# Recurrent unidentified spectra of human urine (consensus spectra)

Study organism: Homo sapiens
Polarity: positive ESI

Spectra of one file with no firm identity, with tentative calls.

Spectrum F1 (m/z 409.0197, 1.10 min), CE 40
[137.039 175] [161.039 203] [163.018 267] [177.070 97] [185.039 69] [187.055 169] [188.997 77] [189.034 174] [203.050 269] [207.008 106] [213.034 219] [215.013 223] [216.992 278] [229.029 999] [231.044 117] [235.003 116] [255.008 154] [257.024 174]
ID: Reads as metal adduct ion. (p = 0.76)

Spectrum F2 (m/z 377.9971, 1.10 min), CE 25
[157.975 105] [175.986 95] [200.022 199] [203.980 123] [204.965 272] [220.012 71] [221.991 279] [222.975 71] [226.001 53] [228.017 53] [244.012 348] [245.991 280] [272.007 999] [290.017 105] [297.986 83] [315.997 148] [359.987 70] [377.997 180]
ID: Candidate ion formulas, none certain: C10H9N3O11P+, score 0.35. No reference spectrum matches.

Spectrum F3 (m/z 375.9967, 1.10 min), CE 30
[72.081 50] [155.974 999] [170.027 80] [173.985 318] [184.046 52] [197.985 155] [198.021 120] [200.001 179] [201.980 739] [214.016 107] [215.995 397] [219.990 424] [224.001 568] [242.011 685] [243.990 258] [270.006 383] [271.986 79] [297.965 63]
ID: Reads as inorganic or metal-containing ion. This scan alone may not settle the call. (p = 0.78)
